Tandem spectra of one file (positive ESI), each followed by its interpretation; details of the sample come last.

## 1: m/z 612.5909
> [55.055, 7.9] (C4H7+)
> [56.050, 7.6] (C3H6N+)
> [57.071, 21.1] (C4H9+)
> [60.045, 100.0] (C2H6NO+)
> [67.055, 8.6] (C5H7+)
> [69.070, 14.5] (C5H9+)
> [71.086, 15.0] (C5H11+)
> [81.070, 9.9] (C6H9+)
> [83.086, 8.7] (C6H11+)
> [95.086, 13.5] (C7H11+)
> [264.268, 36.8] (C18H34N+)
> [282.278, 34.9]
> [300.289, 24.0] (C18H38NO2+)
> [312.326, 10.7] (C20H42NO+)
> [318.300, 10.1] (C18H40NO3+)
> [576.570, 12.4] (C38H74NO2+)
> [594.582, 88.3] (C38H76NO3+)
> [612.594, 26.3] (precursor)
Annotation: A weak lead: Cer 38:0;O3, C38H77NO4, [M+H]+. Confidence 0.67. tR 271 s.

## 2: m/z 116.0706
> [70.066, 100.0] (C4H8N+ pyrrolinium (proline/pyrrolidine immonium))
> [72.081, 19.1] (C4H10N+)
> [98.097, 3.8]
> [116.071, 24.1] (precursor)
Annotation: [M+H]+ of C5H9NO2, probably Proline, O=C(O)C1CCCN1. Class: Carboxylic acids and derivatives. Confidence 0.80. tR 224 s.
Candidates for C5H9NO2 [M+H]+, with the chance of each: Proline, O=C(O)C1CCCN1: 80%; something else: 20%

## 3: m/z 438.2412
> [56.050, 7.2] (C3H6N+)
> [70.066, 53.6] (C4H8N+)
> [72.081, 44.8] (C4H10N+)
> [84.045, 15.6] (C4H6NO+)
> [84.081, 32.7] (C5H10N+)
> [86.097, 46.3] (C5H12N+)
> [91.055, 6.6] (C7H7+)
> [110.072, 14.0] (C5H8N3+)
> [119.049, 16.8] (C8H7O+)
> [120.081, 17.0] (C8H10N+)
> [129.102, 19.2] (C6H13N2O+)
> [147.044, 100.0] (C9H7O2+)
> [184.073, 8.2]
> [204.102, 52.9] (C12H14NO2+)
> [274.192, 4.8] (C16H24N3O+)
> [275.175, 8.7] (C16H23N2O2+)
> [292.202, 33.8] (C16H26N3O2+)
> [438.238, 60.7] (precursor)
Annotation: [M+H]+ of C25H31N3O4; best candidate, uncertain: Dicoumaroyl Spermidine, O=C(C=Cc1ccc(O)cc1)NCCCCNCCCNC(=O)C=Cc1ccc(O)cc1. Confidence 0.65. tR 138 s.
Candidates for C25H31N3O4 [M+H]+, with the chance of each: Dicoumaroyl Spermidine, O=C(C=Cc1ccc(O)cc1)NCCCCNCCCNC(=O)C=Cc1ccc(O)cc1: 65%; O=C1CC(c2ccc(O)cc2)NCCCN(C(=O)C=Cc2ccc(O)cc2)CCCCN1: 5%; NCCCNCCCCN(C(=O)C=Cc1ccc(O)cc1)C(=O)C=Cc1ccc(O)cc1: 3%; something else: 27%

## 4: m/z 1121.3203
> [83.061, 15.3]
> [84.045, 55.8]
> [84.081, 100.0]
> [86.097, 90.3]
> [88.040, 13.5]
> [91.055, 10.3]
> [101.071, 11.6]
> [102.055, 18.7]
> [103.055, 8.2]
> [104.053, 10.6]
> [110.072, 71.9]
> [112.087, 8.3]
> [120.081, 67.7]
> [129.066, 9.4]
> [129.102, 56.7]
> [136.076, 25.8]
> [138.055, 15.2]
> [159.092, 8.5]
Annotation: Fragments with one fitting formula: 159.092 C10H11N2+, 129.066 C5H9N2O2+, 120.081 C8H10N+, 103.055 C8H7+, 102.055 C4H8NO2+, 101.071 C4H9N2O+, 91.055 C7H7+, 88.040 C3H6NO2+, 86.097 C5H12N+, 84.081 C5H10N+, 84.045 C4H6NO+, 83.061 C4H7N2+. Commonly read as 120.081 (phenylalanine immonium), 86.097 (leucine or isoleucine immonium), 84.081 (lysine or pipecolate immonium), though other structures fit. tR 153 s.

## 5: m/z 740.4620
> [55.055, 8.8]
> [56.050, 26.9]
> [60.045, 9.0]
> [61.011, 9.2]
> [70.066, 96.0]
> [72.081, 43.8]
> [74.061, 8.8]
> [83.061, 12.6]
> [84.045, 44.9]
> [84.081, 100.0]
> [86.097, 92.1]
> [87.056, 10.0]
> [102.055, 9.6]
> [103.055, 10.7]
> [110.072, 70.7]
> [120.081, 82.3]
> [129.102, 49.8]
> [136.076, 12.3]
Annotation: Fragments with one fitting formula: 120.081 C8H10N+, 103.055 C8H7+, 102.055 C4H8NO2+, 87.056 C3H7N2O+, 86.097 C5H12N+, 84.081 C5H10N+, 84.045 C4H6NO+, 83.061 C4H7N2+, 74.061 C3H8NO+, 72.081 C4H10N+, 70.066 C4H8N+, 60.045 C2H6NO+, 56.050 C3H6N+, 55.055 C4H7+. Commonly read as 120.081 (phenylalanine immonium), 86.097 (leucine or isoleucine immonium), 84.081 (lysine or pipecolate immonium), though other structures fit. tR 151 s.

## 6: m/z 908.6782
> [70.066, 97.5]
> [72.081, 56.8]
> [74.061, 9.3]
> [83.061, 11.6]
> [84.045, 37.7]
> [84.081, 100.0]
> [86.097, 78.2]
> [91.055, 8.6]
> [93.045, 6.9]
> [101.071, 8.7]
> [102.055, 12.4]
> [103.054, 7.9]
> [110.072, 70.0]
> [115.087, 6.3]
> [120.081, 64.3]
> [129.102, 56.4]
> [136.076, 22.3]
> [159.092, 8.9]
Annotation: Fragments with one fitting formula: 159.092 C10H11N2+, 120.081 C8H10N+, 115.087 C5H11N2O+, 103.054 C8H7+, 102.055 C4H8NO2+, 101.071 C4H9N2O+, 93.045 C5H5N2+, 91.055 C7H7+, 86.097 C5H12N+, 84.081 C5H10N+, 84.045 C4H6NO+, 83.061 C4H7N2+, 74.061 C3H8NO+, 72.081 C4H10N+, 70.066 C4H8N+. Commonly read as 120.081 (phenylalanine immonium), 86.097 (leucine or isoleucine immonium), 84.081 (lysine or pipecolate immonium), though other structures fit. tR 150 s.

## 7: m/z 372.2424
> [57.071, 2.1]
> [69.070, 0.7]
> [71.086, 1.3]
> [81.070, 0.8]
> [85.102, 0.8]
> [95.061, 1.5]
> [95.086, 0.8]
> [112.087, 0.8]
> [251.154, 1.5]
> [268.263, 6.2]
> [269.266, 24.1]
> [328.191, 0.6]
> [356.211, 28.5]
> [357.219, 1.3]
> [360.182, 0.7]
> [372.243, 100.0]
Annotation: [M]+ of C25H30N3, probably Gentian violet cation, CN(C)c1ccc(C(=C2C=CC(=[N+](C)C)C=C2)c2ccc(N(C)C)cc2)cc1. tR 167 s.

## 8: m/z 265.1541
> [57.071, 18.5] (C4H9+)
> [69.070, 19.9] (C5H9+)
> [70.066, 30.2] (C4H8N+)
> [81.070, 22.1] (C6H9+)
> [84.045, 15.0] (C4H6NO+)
> [86.097, 14.1] (C5H12N+)
> [93.070, 18.2] (C7H9+)
> [100.076, 60.8] (C5H10NO+)
> [114.037, 16.1]
> [120.081, 100.0] (C8H10N+)
> [122.072, 37.2]
> [154.942, 15.6]
> [166.087, 49.9] (C9H12NO2+)
> [169.061, 18.0] (C7H9N2O3+)
> [172.952, 33.9]
> [190.964, 14.8]
> [210.948, 19.2]
> [215.049, 16.3]
Annotation: Best ion formula, uncertain: C14H21N2O3+. Class: Carboxylic acids and derivatives. Confidence 0.60. tR 39 s.

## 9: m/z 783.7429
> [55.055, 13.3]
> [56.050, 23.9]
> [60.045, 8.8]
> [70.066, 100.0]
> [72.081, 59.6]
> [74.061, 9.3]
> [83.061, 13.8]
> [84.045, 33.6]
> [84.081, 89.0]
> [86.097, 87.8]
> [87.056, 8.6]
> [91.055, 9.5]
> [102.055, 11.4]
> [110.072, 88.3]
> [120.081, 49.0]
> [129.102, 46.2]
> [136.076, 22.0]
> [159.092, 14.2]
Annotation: Fragments with one fitting formula: 159.092 C10H11N2+, 120.081 C8H10N+, 102.055 C4H8NO2+, 91.055 C7H7+, 87.056 C3H7N2O+, 86.097 C5H12N+, 84.081 C5H10N+, 84.045 C4H6NO+, 83.061 C4H7N2+, 74.061 C3H8NO+, 72.081 C4H10N+, 70.066 C4H8N+, 60.045 C2H6NO+, 56.050 C3H6N+, 55.055 C4H7+. Commonly read as 120.081 (phenylalanine immonium), 86.097 (leucine or isoleucine immonium), 84.081 (lysine or pipecolate immonium), though other structures fit. tR 153 s.

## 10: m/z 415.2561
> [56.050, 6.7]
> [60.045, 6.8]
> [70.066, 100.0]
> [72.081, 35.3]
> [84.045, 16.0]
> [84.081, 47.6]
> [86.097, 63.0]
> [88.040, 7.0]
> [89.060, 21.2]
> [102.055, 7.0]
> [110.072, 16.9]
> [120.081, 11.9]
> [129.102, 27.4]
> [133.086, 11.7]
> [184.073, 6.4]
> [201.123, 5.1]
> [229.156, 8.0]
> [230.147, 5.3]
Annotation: Fragments with one fitting formula: 120.081 C8H10N+, 102.055 C4H8NO2+, 89.060 C4H9O2+, 88.040 C3H6NO2+, 86.097 C5H12N+, 84.081 C5H10N+, 84.045 C4H6NO+, 72.081 C4H10N+, 70.066 C4H8N+, 60.045 C2H6NO+, 56.050 C3H6N+. Commonly read as 89.060 (polyethylene glycol unit), 84.081 (lysine or pipecolate immonium), 84.045 (glutamate or glutamine fragment), though other structures fit. tR 135 s.

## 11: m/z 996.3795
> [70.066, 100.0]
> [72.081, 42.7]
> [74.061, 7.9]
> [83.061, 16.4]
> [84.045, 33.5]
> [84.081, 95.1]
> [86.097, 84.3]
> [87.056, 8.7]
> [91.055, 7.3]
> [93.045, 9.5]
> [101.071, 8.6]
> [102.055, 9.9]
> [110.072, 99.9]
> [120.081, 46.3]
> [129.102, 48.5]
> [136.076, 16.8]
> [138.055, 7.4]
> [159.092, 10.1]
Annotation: Fragments with one fitting formula: 159.092 C10H11N2+, 120.081 C8H10N+, 110.072 C5H8N3+, 102.055 C4H8NO2+, 101.071 C4H9N2O+, 93.045 C5H5N2+, 91.055 C7H7+, 87.056 C3H7N2O+, 86.097 C5H12N+, 84.081 C5H10N+, 84.045 C4H6NO+, 83.061 C4H7N2+, 74.061 C3H8NO+, 72.081 C4H10N+, 70.066 C4H8N+. Commonly read as 120.081 (phenylalanine immonium), 110.072 (histidine immonium), 86.097 (leucine or isoleucine immonium), though other structures fit. tR 153 s.

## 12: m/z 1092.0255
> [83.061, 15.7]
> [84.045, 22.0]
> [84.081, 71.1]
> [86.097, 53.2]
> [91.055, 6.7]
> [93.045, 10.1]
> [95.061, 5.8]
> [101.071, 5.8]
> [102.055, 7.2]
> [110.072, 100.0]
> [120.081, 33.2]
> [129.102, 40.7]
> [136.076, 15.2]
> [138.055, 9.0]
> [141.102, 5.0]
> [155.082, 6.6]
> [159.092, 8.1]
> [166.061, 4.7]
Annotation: Fragments with one fitting formula: 159.092 C10H11N2+, 120.081 C8H10N+, 110.072 C5H8N3+, 102.055 C4H8NO2+, 101.071 C4H9N2O+, 95.061 C5H7N2+, 93.045 C5H5N2+, 91.055 C7H7+, 86.097 C5H12N+, 84.081 C5H10N+, 84.045 C4H6NO+, 83.061 C4H7N2+. Commonly read as 120.081 (phenylalanine immonium), 110.072 (histidine immonium), 86.097 (leucine or isoleucine immonium), though other structures fit. tR 154 s.

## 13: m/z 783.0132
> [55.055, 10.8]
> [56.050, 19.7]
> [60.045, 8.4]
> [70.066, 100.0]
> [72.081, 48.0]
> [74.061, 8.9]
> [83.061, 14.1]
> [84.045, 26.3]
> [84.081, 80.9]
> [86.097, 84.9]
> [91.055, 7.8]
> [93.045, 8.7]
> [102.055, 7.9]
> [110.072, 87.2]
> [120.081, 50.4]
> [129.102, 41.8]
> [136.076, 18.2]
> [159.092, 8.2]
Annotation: Fragments with one fitting formula: 159.092 C10H11N2+, 120.081 C8H10N+, 102.055 C4H8NO2+, 93.045 C5H5N2+, 91.055 C7H7+, 86.097 C5H12N+, 84.081 C5H10N+, 84.045 C4H6NO+, 83.061 C4H7N2+, 74.061 C3H8NO+, 72.081 C4H10N+, 70.066 C4H8N+, 60.045 C2H6NO+, 56.050 C3H6N+, 55.055 C4H7+. Commonly read as 120.081 (phenylalanine immonium), 86.097 (leucine or isoleucine immonium), 84.081 (lysine or pipecolate immonium), though other structures fit. tR 151 s.

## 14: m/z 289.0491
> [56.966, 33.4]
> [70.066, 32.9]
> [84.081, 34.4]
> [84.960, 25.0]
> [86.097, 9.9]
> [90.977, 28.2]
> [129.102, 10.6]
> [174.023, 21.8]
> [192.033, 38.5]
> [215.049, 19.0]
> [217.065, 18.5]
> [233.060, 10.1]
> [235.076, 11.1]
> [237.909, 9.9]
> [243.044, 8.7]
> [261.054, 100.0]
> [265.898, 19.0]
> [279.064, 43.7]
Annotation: Fragments with one fitting formula: 86.097 C5H12N+, 84.081 C5H10N+, 70.066 C4H8N+. Commonly read as 84.081 (lysine or pipecolate immonium), 70.066 (proline immonium), though other structures fit. tR 67 s.

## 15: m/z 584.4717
> [57.071, 39.1] (C4H9+)
> [71.086, 28.0] (C5H11+)
> [81.070, 7.6] (C6H9+)
> [83.086, 8.4] (C6H11+)
> [85.102, 14.0] (C6H13+)
> [87.044, 9.7] (C4H7O2+)
> [89.060, 100.0] (C4H9O2+)
> [95.086, 7.7] (C7H11+)
> [98.985, 29.1]
> [109.102, 6.9] (C8H13+)
> [133.086, 59.6] (C6H13O3+)
> [155.010, 32.9]
> [177.112, 27.0] (C8H17O4+)
> [184.074, 9.9]
> [341.305, 7.0]
> [342.308, 21.9]
> [371.227, 32.6] (C16H35O9+)
> [567.445, 11.4] (C30H63O9+)
Annotation: Best ion formula, uncertain: C30H66NO9+. Class: Organooxygen compounds. This scan alone may not settle the call. Confidence 0.89. tR 193 s.

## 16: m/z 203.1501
> [70.066, 67.9] (C4H8N+)
> [71.061, 18.7] (C3H7N2+)
> [72.081, 4.5] (C4H10N+)
> [88.087, 33.9] (C3H10N3+)
> [100.076, 1.8]
> [112.087, 1.5]
> [115.087, 2.6]
> [116.071, 35.6] (C5H10NO2+)
> [133.098, 1.5]
> [158.093, 6.6] (C6H12N3O2+)
> [158.129, 23.1] (C7H16N3O+)
> [172.108, 1.5]
> [203.150, 100.0] (precursor)
Annotation: [M+H]+ of C8H18N4O2; best candidate, uncertain: Symmetric dimethylarginine, CN=C(NC)NCCCC(N)C(=O)O. Class: Carboxylic acids and derivatives. Confidence 0.53. tR 16 s.
Candidates for C8H18N4O2 [M+H]+, with the chance of each: Symmetric dimethylarginine, CN=C(NC)NCCCC(N)C(=O)O: 53%; N,N-dimethylarginine, [H]N=C(NCCCC(N)C(=O)O)N(C)C: 12%; something else: 35%

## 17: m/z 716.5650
> [55.055, 8.1] (C4H7+)
> [56.050, 7.7] (C3H6N+)
> [57.071, 11.6] (C4H9+)
> [67.055, 20.5] (C5H7+)
> [69.071, 10.1] (C5H9+)
> [71.086, 7.9] (C5H11+)
> [79.055, 8.0] (C6H7+)
> [81.070, 20.6] (C6H9+)
> [82.066, 17.9] (C5H8N+)
> [83.086, 7.5] (C6H11+)
> [93.070, 8.5] (C7H9+)
> [95.086, 19.1] (C7H11+)
> [109.101, 7.9] (C8H13+)
> [252.268, 14.6] (C17H34N+)
> [264.268, 100.0] (C18H34N+)
> [518.493, 28.7] (C34H64NO2+)
> [536.503, 19.8] (C34H66NO3+)
> [575.503, 52.1] (C37H67O4+)
Annotation: Ion C40H78NO9+, likely [M+H]+ of C40H77NO9; structure open. Confidence 0.96. tR 226 s.

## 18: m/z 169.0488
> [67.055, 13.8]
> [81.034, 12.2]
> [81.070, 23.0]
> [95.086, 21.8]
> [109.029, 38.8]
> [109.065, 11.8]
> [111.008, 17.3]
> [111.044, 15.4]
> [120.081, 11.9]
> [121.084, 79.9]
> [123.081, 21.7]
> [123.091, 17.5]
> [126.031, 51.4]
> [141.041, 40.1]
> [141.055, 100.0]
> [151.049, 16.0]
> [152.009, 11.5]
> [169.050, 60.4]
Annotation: Neutral losses: CO to 141.055, C2H4O2 to 109.029. Fragments with one fitting formula: 111.008 C5H3O3+, 81.070 C6H9+, 81.034 C5H5O+, 67.055 C5H7+. tR 36 s.

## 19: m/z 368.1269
> [69.045, 11.9] (C3H5N2+)
> [70.066, 21.7] (C4H8N+)
> [84.081, 21.5] (C5H10N+)
> [87.027, 14.1] (C4H7S+)
> [91.055, 21.9] (C7H7+)
> [106.065, 100.0] (C7H8N+)
> [114.037, 28.1] (C5H8NS+)
> [128.053, 33.4] (C6H10NS+)
> [129.102, 13.2] (C6H13N2O+)
> [147.092, 23.8] (C9H11N2+)
> [151.086, 14.4] (C8H11N2O+)
> [160.043, 43.2] (C6H10NO2S+)
> [174.058, 33.6] (C7H12NO2S+)
> [175.087, 36.8] (C10H11N2O+)
> [189.069, 20.6]
> [279.115, 20.1]
> [307.111, 55.0] (C15H19N2O3S+)
> [324.137, 78.9] (C15H22N3O3S+)
Annotation: Tentatively CC1(C)SC(C(NC(=O)C(N)c2ccccc2)C(=O)O)NC1C(=O)O or a related isomer (C16H21N3O5S, [M+H]+). Class: Carboxylic acids and derivatives. Confidence 0.58. tR 117 s.
Candidates for C16H21N3O5S [M+H]+, with the chance of each: CC1(C)SC(C(NC(=O)C(N)c2ccccc2)C(=O)O)NC1C(=O)O: 58%; something else: 42%

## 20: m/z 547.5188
> [55.055, 4.2] (C4H7+)
> [56.050, 5.5] (C3H6N+)
> [67.055, 6.7] (C5H7+)
> [69.071, 4.2] (C5H9+)
> [81.070, 8.1] (C6H9+)
> [83.086, 3.6]
> [93.070, 2.5]
> [95.086, 7.6] (C7H11+)
> [109.101, 3.3]
> [210.185, 100.0] (C13H24NO+)
> [227.212, 26.9] (C13H27N2O+)
> [530.493, 6.2] (C35H64NO2+)
> [547.522, 10.6] (precursor)
Annotation: Best ion formula, uncertain: C35H67N2O2+. This scan alone may not settle the call. Confidence 0.72. tR 214 s.

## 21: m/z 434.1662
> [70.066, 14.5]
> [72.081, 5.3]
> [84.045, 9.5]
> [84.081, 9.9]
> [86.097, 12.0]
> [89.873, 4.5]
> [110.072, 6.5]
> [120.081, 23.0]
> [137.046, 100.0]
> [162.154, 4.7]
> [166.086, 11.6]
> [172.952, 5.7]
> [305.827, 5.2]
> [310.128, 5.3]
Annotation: Fragments with one fitting formula: 120.081 C8H10N+, 86.097 C5H12N+, 84.081 C5H10N+, 84.045 C4H6NO+, 72.081 C4H10N+, 70.066 C4H8N+. Commonly read as 120.081 (phenylalanine immonium), though other structures fit. tR 41 s.

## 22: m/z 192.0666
> [94.066, 9.9] (C6H8N+)
> [99.008, 4.9] (C4H3O3+)
> [104.050, 4.1] (C7H6N+)
> [118.065, 2.6]
> [123.964, 2.0]
> [128.019, 5.6]
> [128.049, 2.1]
> [132.045, 7.5] (C8H6NO+)
> [146.028, 5.3]
> [146.060, 100.0] (C9H8NO+)
> [146.096, 2.2]
> [150.055, 7.3] (C8H8NO2+)
> [150.091, 3.0]
> [164.070, 2.9]
> [174.055, 14.7] (C10H8NO2+)
> [192.065, 6.8] (precursor)
Annotation: Ion C10H10NO3+, likely [M+H]+ of C10H9NO3; structure open. Confidence 0.86. tR 136 s.

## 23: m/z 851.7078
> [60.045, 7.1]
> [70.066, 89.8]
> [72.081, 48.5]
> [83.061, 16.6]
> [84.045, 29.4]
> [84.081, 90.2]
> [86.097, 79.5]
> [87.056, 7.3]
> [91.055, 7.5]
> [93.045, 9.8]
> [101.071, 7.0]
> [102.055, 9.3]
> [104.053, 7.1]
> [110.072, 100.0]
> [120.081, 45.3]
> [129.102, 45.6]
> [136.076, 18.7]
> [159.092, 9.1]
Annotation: Fragments with one fitting formula: 159.092 C10H11N2+, 120.081 C8H10N+, 102.055 C4H8NO2+, 101.071 C4H9N2O+, 93.045 C5H5N2+, 91.055 C7H7+, 87.056 C3H7N2O+, 86.097 C5H12N+, 84.081 C5H10N+, 84.045 C4H6NO+, 83.061 C4H7N2+, 72.081 C4H10N+, 70.066 C4H8N+, 60.045 C2H6NO+. Commonly read as 120.081 (phenylalanine immonium), 86.097 (leucine or isoleucine immonium), 84.081 (lysine or pipecolate immonium), though other structures fit. tR 151 s.

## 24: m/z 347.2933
> [55.055, 7.8] (C4H7+)
> [67.055, 30.8] (C5H7+)
> [69.070, 8.9] (C5H9+)
> [79.055, 23.5] (C6H7+)
> [81.070, 31.1] (C6H9+)
> [83.086, 7.5] (C6H11+)
> [91.055, 11.1] (C7H7+)
> [93.070, 33.6] (C7H9+)
> [95.086, 25.6] (C7H11+)
> [105.070, 12.0] (C8H9+)
> [107.086, 18.8] (C8H11+)
> [109.101, 9.3] (C8H13+)
> [119.086, 9.2] (C9H11+)
> [121.101, 36.6] (C9H13+)
> [133.101, 7.5] (C10H13+)
> [135.117, 15.9] (C10H15+)
> [149.133, 7.9] (C11H17+)
> [347.294, 100.0] (precursor)
Annotation: Probably FA 23:4, C23H38O2, as [M+H]+. Confidence 0.71. tR 215 s.

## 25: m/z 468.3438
> [57.034, 11.1] (C3H5O+)
> [57.071, 45.4] (C4H9+)
> [62.061, 100.0] (C2H8NO+)
> [71.086, 38.2] (C5H11+)
> [75.045, 38.6] (C3H7O2+)
> [85.102, 23.3] (C6H13+)
> [89.060, 68.4]
> [98.985, 33.8] (H4O4P+)
> [133.086, 28.2]
> [155.010, 7.3] (C3H8O5P+)
> [177.112, 13.7]
> [283.175, 36.3]
> [327.289, 15.9] (C20H39O3+)
> [327.327, 13.5] (C21H43O2+)
> [425.302, 43.8] (C21H46O6P+)
> [450.335, 9.3] (C23H49NO5P+)
> [451.363, 21.8]
> [468.341, 13.0] (precursor)
Annotation: A weak lead: LPE O-18:0, C23H50NO6P, [M+H]+. Confidence 0.56. tR 185 s.

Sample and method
Sample origin: Golden Syrian hamster
Mass spectrometer: Q Exactive Plus
Sample metadata: health: infected with Leishmania donovani; treatment: antibiotics; material: gut; method: C8 column, positive mode, Q Exactive Plus
Project: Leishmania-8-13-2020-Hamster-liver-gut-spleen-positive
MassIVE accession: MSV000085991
